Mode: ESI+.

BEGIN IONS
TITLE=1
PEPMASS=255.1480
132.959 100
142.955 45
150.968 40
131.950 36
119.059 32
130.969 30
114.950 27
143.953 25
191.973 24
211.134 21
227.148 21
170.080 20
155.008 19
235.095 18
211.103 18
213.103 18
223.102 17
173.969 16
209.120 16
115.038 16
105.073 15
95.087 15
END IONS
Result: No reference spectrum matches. No confident formula. Losses from the precursor: C3H6 to 213.103. Low-mass fragments fit 95.087 C7H11+. RT 4.4 min.

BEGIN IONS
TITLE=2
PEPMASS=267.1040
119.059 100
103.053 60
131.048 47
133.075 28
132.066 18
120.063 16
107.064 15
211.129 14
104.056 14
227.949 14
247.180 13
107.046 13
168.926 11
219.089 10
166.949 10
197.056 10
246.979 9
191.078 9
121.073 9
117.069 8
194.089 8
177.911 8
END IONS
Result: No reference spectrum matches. No confident formula. RT 3.5 min.

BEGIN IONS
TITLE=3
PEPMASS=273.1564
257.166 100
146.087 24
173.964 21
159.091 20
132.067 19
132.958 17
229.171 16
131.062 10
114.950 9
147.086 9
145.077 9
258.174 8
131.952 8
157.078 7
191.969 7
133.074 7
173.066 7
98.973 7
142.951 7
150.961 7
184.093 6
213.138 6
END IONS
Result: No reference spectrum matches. Candidate ion formulas, none certain: C16H21N2O2+ 0.10. RT 3.5 min.

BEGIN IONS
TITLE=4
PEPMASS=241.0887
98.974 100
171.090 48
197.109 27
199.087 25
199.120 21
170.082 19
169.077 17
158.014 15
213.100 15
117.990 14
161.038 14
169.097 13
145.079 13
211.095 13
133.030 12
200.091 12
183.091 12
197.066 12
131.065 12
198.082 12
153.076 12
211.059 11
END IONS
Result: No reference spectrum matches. No confident formula. Losses from the precursor: HNCO to 198.082. RT 4.6 min.

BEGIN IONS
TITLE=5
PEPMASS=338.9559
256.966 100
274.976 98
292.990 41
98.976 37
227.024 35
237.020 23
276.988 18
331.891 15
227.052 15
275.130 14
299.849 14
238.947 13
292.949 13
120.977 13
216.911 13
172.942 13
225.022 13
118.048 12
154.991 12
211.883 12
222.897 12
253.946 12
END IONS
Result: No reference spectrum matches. No confident formula. Losses from the precursor: CH2O2 to 292.949. Low-mass fragments fit 118.048 C4H8NO3+. RT 10.8 min.

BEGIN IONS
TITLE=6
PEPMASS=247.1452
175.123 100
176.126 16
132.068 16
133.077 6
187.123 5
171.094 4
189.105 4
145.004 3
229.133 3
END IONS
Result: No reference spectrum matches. Candidate ion formulas, none certain: C12H24O3P+ 0.19; C11H23N2O2S+ 0.15; C14H19N2O2+ 0.13. RT 2.3 min.

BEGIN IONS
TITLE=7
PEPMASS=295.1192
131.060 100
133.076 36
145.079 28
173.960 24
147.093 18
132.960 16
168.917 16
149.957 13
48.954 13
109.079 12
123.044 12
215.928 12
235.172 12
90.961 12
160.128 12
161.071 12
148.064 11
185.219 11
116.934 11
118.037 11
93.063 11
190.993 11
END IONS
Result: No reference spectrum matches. Candidate ion formulas, none certain: C14H20N2O3P+ 0.15. RT 2.5 min.

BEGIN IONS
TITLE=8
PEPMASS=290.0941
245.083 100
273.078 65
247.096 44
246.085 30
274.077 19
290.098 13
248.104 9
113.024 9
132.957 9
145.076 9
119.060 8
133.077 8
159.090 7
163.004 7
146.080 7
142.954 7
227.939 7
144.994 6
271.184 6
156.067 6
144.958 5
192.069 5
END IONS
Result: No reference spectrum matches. No confident formula. Low-mass fragments fit 146.080 C6H12NO3+, 113.024 C5H5O3+. RT 3.7 min.

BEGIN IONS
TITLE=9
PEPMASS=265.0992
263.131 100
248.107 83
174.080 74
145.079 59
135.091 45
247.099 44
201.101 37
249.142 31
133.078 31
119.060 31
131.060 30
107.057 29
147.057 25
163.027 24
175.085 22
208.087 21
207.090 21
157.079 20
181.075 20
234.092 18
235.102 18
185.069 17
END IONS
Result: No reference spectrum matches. No confident formula. RT 3.3 min.

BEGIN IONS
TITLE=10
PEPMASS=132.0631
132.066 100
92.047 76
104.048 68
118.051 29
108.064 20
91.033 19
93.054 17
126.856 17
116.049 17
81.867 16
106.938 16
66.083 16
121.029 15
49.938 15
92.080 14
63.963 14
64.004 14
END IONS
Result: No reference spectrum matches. No confident formula. Low-mass fragments fit 108.064 C3H10NO3+, 93.054 C3H9O3+. RT 2.7 min.

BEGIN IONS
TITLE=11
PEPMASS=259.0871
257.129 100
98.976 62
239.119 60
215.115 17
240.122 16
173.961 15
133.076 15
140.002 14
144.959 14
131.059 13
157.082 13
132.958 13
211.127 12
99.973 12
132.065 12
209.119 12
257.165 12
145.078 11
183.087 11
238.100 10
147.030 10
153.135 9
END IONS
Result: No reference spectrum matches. No confident formula. Low-mass fragments fit 132.065 C5H10NO3+. RT 4.2 min.

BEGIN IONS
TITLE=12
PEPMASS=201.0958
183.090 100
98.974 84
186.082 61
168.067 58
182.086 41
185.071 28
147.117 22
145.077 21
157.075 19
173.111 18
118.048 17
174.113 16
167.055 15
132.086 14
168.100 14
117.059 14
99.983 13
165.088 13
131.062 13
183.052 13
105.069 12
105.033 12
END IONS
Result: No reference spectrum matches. No confident formula. Low-mass fragments fit 118.048 C4H8NO3+. RT 3.6 min.

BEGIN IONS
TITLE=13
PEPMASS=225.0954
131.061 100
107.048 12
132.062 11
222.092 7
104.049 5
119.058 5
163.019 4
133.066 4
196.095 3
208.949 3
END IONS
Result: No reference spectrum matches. Candidate ion formulas, none certain: C9H13N4O3+ 0.08. RT 2.5 min.

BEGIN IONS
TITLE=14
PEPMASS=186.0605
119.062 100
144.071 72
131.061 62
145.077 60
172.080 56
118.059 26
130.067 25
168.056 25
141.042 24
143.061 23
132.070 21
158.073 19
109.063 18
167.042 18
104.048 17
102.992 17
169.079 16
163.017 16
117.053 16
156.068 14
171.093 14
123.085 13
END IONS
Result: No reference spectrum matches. No confident formula. Low-mass fragments fit 117.053 C5H9O3+. RT 3.0 min.

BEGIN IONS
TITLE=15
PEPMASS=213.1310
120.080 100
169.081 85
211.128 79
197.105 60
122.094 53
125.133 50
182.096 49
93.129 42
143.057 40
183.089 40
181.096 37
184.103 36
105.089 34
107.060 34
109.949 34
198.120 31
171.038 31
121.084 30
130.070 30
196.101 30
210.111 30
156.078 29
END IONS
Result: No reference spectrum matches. No confident formula. Low-mass fragments fit 125.133 C9H17+, 105.089 C5H13O2+. RT 10.3 min.

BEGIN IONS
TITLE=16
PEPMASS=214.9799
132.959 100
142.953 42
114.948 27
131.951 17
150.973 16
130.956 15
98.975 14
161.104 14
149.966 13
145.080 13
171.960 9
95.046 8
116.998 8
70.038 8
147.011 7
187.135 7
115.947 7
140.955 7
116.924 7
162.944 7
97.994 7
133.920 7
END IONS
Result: Likely inorganic or metal-containing ion. A better scan would help confirm this. Estimated probability 0.73. RT 1.0 min.

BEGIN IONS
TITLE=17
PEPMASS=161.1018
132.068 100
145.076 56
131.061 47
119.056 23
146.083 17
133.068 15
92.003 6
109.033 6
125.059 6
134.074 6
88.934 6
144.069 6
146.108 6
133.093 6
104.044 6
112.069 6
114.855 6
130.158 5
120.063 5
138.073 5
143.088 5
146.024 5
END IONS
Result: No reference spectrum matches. No confident formula. Losses from the precursor: C3H6 to 119.056. RT 4.5 min.

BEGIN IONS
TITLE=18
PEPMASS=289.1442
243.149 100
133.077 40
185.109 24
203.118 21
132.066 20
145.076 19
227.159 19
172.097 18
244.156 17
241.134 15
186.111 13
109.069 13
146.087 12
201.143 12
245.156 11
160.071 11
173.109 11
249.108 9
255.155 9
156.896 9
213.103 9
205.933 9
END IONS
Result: Best ion formula, uncertain: C18H17N4+. Another ion of the same compound would help confirm this. Much of the strong signal is not assigned to this ion. RT 2.9 min.

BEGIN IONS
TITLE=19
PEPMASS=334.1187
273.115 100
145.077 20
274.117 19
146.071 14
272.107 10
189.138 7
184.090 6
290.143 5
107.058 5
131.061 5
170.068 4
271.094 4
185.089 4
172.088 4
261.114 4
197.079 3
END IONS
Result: Best ion formula, uncertain: C16H20N3O3S+. RT 3.4 min.

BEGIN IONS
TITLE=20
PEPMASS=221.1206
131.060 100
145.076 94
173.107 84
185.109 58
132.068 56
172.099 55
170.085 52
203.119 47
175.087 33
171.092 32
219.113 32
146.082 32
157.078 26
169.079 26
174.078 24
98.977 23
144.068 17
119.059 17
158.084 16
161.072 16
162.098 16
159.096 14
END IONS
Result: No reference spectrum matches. No confident formula. RT 1.0 min.

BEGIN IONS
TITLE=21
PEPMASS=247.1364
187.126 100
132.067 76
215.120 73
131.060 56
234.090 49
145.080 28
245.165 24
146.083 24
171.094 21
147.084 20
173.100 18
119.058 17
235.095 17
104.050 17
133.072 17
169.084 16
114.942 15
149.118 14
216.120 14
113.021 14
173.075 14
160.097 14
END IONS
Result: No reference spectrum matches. No confident formula. RT 3.2 min.

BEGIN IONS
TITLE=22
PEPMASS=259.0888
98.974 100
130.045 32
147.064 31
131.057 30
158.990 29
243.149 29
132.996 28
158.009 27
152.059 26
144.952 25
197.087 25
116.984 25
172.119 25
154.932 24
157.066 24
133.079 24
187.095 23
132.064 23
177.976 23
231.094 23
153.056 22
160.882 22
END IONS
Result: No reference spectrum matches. No confident formula. Losses from the precursor: CO to 231.094. Low-mass fragments fit 132.064 C5H10NO3+. RT 6.7 min.

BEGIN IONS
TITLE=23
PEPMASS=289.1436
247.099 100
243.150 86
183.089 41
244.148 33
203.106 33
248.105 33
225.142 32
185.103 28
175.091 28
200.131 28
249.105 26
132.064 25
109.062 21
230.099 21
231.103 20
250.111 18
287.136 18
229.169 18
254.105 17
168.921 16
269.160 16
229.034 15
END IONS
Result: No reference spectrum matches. No confident formula. Losses from the precursor: C3H6 to 247.099. Low-mass fragments fit 132.064 C5H10NO3+. RT 4.8 min.

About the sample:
Acquired on: impact
Preparation in this study: Sea surface water extracted on C18 or carbon solid phase; aerosol collected as sea spray; injections of 5-20 uL; reversed-phase LC on Bruker maXis Impact QTOF.
Material: sea spray aerosol
Extract: aerosol headspace collection
Method: injection 10 uL
Study: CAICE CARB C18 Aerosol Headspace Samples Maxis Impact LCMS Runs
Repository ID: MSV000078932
